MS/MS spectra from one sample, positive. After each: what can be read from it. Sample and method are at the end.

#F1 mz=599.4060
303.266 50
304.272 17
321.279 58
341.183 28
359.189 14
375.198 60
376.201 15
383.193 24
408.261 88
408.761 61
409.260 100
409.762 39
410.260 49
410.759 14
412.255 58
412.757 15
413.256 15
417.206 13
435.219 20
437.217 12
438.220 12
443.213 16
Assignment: Unassigned. Elutes at 576 s.

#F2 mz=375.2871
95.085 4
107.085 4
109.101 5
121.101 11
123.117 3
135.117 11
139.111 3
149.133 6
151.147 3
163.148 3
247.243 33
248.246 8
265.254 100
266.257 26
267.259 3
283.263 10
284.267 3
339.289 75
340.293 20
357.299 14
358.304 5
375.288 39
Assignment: By mass alone: 149.133 C11H17+, 135.117 C10H15+, 121.101 C9H13+. Candidate ion formulas, none certain: C22H40NaO3+ (score 0.10, explains 66%). Elutes at 567 s.

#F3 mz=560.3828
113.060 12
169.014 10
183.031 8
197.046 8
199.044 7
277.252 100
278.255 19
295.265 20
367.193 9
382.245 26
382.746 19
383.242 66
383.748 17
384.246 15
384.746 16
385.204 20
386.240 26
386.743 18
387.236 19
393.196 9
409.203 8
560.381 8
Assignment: Tentative composition C31H56NNaO4P+. This ion alone may not settle the call. Elutes at 580 s.

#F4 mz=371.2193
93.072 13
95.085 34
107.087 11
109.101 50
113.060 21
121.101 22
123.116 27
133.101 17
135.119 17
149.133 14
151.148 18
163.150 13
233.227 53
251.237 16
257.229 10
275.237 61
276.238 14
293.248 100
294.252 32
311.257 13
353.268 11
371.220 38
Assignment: Tentative composition C21H32NaO4+. Elutes at 541 s.
Peak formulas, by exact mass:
95.085 C7H11+
109.101 C8H13+
113.060 C6H9O2+
121.101 C9H13+
123.116 C9H15+
133.101 C10H13+
149.133 C11H17+
151.148 C11H19+
233.227 C17H29+ (loss of C4H3NaO4)
251.237 C17H31O+ (loss of C4HNaO3)
275.237 C19H31O+ (loss of C2HNaO3)
371.220 precursor

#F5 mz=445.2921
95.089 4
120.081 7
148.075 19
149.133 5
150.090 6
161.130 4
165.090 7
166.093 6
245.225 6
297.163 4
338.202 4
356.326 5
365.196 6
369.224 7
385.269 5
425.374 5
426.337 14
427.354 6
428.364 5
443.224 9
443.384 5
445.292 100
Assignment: Precursor loses C2H4O2 to 385.269. By mass alone: 149.133 C11H17+, 120.081 C8H10N+. Commonly read as 120.081 (phenylalanine immonium), though other structures fit. Elutes at 584 s.

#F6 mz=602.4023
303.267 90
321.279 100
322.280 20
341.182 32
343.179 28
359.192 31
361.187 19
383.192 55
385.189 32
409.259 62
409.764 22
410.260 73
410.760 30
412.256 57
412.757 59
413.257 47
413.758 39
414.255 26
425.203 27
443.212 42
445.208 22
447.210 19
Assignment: No annotation. Elutes at 576 s.

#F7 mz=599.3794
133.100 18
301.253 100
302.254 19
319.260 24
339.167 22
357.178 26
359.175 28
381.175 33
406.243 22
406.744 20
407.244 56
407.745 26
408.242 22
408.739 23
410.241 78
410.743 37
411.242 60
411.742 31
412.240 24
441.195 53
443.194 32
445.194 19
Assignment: Not annotated. Elutes at 554 s.

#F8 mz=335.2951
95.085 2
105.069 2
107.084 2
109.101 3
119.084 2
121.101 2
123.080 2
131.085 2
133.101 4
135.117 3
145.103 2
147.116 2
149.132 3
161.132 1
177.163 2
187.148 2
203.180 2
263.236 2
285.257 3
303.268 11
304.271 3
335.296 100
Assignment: Tentatively the lipid FA 21:3 methyl ester (C22H38O2, [M+H]+). Elutes at 567 s.
Peak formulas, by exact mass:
95.085 C7H11+
105.069 C8H9+
109.101 C8H13+
121.101 C9H13+
123.080 C8H11O+
131.085 C10H11+
133.101 C10H13+
135.117 C10H15+
147.116 C11H15+ (loss of C11H24O2)
149.132 C11H17+ (loss of C11H22O2)
161.132 C12H17+ (loss of C10H22O2)
177.163 C13H21+ (loss of C9H18O2)
203.180 C15H23+ (loss of C7H16O2)
263.236 C18H31O+ (loss of C4H8O)
285.257 C21H33+ (loss of CH6O2)
303.268 C21H35O+ (loss of CH4O)
335.296 precursor

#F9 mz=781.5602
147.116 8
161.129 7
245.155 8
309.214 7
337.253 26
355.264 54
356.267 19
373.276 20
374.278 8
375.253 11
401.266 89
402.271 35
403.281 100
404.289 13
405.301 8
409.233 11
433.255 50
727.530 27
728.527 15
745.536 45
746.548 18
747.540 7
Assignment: Ion formula C48H77O8+; adduct and structure open. A better scan would help confirm this. Elutes at 540 s.

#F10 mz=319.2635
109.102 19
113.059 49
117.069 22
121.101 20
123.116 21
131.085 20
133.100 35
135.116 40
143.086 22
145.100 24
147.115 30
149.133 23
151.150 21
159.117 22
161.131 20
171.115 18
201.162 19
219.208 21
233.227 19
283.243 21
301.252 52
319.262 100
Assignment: Ion formula C21H35O2+; adduct and structure open. A better scan would help confirm this. Elutes at 546 s.
Peak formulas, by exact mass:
109.102 C8H13+
113.059 C6H9O2+
117.069 C9H9+
121.101 C9H13+ (loss of C12H22O2)
123.116 C9H15+ (loss of C12H20O2)
131.085 C10H11+ (loss of C11H24O2)
133.100 C10H13+ (loss of C11H22O2)
135.116 C10H15+ (loss of C11H20O2)
143.086 C11H11+ (loss of C10H24O2)
145.100 C11H13+ (loss of C10H22O2)
149.133 C11H17+ (loss of C10H18O2)
159.117 C12H15+ (loss of C9H20O2)
233.227 C17H29+ (loss of C4H6O2)
283.243 C21H31+ (loss of 2 H2O)
301.252 C21H33O+ (loss of H2O)
319.262 precursor

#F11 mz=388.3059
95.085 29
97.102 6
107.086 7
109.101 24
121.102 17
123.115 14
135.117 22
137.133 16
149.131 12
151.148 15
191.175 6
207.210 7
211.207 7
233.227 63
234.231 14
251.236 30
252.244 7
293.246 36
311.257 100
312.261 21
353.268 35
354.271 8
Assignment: [M+NH4]+ of C21H38O5; a weak lead is 1,4r-diacetoxy-2r-hydroxy-n-heptadeca-16-ene, C=CCCCCCCCCCCCC(CC(O)COC(C)=O)OC(C)=O or something close to it. Elutes at 539 s.
Possible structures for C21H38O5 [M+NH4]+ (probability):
1,4r-diacetoxy-2r-hydroxy-n-heptadeca-16-ene, C=CCCCCCCCCCCCC(CC(O)COC(C)=O)OC(C)=O: 0.30
[(2R,4R)-2-acetyloxy-1-hydroxyheptadec-16-en-4-yl] acetate, C=CCCCCCCCCCCCC(CC(CO)OC(C)=O)OC(C)=O: 0.12
(9-acetyloxy-17-oxoheptadecan-8-yl) acetate, CCCCCCCC(OC(C)=O)C(CCCCCCCC=O)OC(C)=O: 0.06
1,2r-diacetoxy-4r-hydroxy-n-heptadeca-16-ene, C=CCCCCCCCCCCCC(O)CC(COC(C)=O)OC(C)=O: 0.05
not listed: 0.47
Peak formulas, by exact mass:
95.085 C7H11+
97.102 C7H13+
107.086 C8H11+
109.101 C8H13+
121.102 C9H13+
135.117 C10H15+
137.133 C10H17+
151.148 C11H19+
207.210 C15H27+ (loss of C6H15NO5)
251.236 C17H31O+ (loss of C4H11NO4)
293.246 C19H33O2+ (loss of C2H9NO3)
311.257 C19H35O3+ (loss of C2H7NO2)
353.268 C21H37O4+ (loss of H2O + NH3)

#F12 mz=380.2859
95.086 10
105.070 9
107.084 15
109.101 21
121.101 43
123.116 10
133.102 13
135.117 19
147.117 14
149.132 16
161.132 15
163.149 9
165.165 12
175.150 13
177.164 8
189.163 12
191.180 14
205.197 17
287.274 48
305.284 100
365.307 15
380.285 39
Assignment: By mass alone: 165.165 C12H21+, 163.149 C12H19+, 161.132 C12H17+, 149.132 C11H17+, 147.117 C11H15+, 135.117 C10H15+, 123.116 C9H15+, 121.101 C9H13+, 109.101 C8H13+, 105.070 C8H9+, 95.086 C7H11+. Elutes at 544 s.

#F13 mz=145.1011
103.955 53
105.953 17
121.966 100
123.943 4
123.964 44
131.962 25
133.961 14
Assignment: Tentative composition C11H13+. May be an in-source fragment. Some main peaks are unassigned, so the spectrum may be mixed. Elutes at 572 s.

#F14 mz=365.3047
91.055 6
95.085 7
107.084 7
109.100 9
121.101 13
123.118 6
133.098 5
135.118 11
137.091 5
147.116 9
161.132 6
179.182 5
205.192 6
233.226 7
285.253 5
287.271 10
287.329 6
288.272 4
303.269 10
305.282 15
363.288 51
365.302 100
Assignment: Precursor loses C2H4O2 to 305.282. Candidate ion formulas, none certain: C23H41O3+ (score 0.72, explains 57%). If right, neutral C23H40O3, [M+H]+. Assuming C23H41O3+: main product ions: 305.282 C21H37O+, 303.269 C21H35O+, 233.226 C17H29+, 161.132 C12H17+, 147.116 C11H15+, 135.118 C10H15+, 121.101 C9H13+, 95.085 C7H11+, 91.055 C7H7+. Elutes at 607 s.

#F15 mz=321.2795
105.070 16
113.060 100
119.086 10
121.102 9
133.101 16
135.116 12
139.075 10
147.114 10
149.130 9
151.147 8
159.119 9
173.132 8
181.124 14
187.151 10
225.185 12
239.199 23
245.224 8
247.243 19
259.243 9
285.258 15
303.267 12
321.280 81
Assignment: Tentatively pregnanediol, CC(O)C1CCC2C3CCC4CC(O)CCC4(C)C3CCC12C (C21H36O2, [M+H]+). Elutes at 536 s.
Possible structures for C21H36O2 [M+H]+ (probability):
pregnanediol, CC(O)C1CCC2C3CCC4CC(O)CCC4(C)C3CCC12C: 0.56
bolasterone m, CC1CC2CC(O)CCC2(C)C2CCC3(C)C(CCC3(C)O)C12: 0.04
not listed: 0.40
Peak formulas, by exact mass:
105.070 C8H9+
113.060 C6H9O2+
119.086 C9H11+
121.102 C9H13+
133.101 C10H13+ (loss of C11H24O2)
139.075 C8H11O2+ (loss of C13H26)
173.132 C13H17+ (loss of C8H20O2)
225.185 C14H25O2+ (loss of C7H12)
247.243 C18H31+ (loss of C3H6O2)
259.243 C19H31+ (loss of C2H6O2)
285.258 C21H33+ (loss of 2 H2O)
303.267 C21H35O+ (loss of H2O)
321.280 precursor

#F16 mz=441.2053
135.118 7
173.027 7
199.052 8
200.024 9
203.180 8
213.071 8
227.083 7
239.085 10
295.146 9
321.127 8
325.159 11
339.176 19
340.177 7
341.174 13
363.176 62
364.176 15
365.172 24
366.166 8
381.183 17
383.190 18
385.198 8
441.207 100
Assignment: Precursor loses C2H4O2 to 381.183, C6H10O4 to 295.146. By mass alone: 135.118 C10H15+. Candidate ion formulas, none certain: C24H30ClN4O2+ (score 0.34, explains 87%). Elutes at 541 s.

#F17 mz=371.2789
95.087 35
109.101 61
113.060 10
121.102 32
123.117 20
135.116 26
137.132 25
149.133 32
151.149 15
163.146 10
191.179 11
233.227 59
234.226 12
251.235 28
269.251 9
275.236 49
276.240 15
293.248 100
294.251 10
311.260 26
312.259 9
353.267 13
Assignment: Ion C21H39O5+, likely [M+H]+ of C21H38O5; structure open. Class: Fatty Acyls. Elutes at 542 s.
Peak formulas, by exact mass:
109.101 C8H13+
113.060 C6H9O2+
123.117 C9H15+
135.116 C10H15+
137.132 C10H17+
149.133 C11H17+
151.149 C11H19+
191.179 C14H23+ (loss of C7H16O5)
233.227 C17H29+ (loss of C4H10O5)
275.236 C19H31O+ (loss of C2H8O4)
293.248 C19H33O2+ (loss of C2H6O3)
353.267 C21H37O4+ (loss of H2O)

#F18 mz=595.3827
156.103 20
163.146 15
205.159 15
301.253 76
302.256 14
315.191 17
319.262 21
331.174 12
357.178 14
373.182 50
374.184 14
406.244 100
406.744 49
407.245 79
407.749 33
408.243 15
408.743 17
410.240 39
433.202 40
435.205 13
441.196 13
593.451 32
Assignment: No confident match or formula. Elutes at 553 s.

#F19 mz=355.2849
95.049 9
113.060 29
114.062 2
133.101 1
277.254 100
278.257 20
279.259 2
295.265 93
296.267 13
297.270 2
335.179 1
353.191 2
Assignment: Tentative composition C21H39O4+. This ion alone may not settle the call. Elutes at 580 s.

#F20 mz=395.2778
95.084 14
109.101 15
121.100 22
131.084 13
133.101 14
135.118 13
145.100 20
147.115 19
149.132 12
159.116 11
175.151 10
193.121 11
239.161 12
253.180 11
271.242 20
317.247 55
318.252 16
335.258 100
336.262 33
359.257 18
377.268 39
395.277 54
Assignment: Precursor loses H2O to 377.268, 2 H2O to 359.257, C2H4O2 to 335.258. Candidate ion formulas, none certain: C23H39O5+ (score 0.64, explains 51%). Assuming C23H39O5+: peaks explained: 377.268 C23H37O4+, 359.257 C23H35O3+, 335.258 C21H35O3+, 317.247 C21H33O2+, 271.242 C20H31+, 253.180 C15H25O3+, 149.132 C11H17+, 133.101 C10H13+, 131.084 C10H11+, 121.100 C9H13+, 109.101 C8H13+. Elutes at 583 s.

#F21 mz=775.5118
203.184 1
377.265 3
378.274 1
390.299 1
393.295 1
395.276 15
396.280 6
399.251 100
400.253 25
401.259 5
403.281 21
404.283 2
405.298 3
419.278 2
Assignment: Tentative composition C46H72NaO8+. Elutes at 583 s.
Peak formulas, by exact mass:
395.276 C21H40NaO5+
403.281 C23H40NaO4+

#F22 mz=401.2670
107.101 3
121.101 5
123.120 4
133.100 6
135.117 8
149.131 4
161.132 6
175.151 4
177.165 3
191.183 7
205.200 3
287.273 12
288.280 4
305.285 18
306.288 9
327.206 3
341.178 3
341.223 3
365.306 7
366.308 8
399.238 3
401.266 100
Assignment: Tentative composition C23H38NaO4+. This ion alone may not settle the call. Elutes at 545 s.

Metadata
Species: Homo sapiens
MS platform: maXis
Study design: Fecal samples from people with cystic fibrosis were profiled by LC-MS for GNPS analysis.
Material: feces
Clinical group: cystic fibrosis
Data set: CF Fecal study
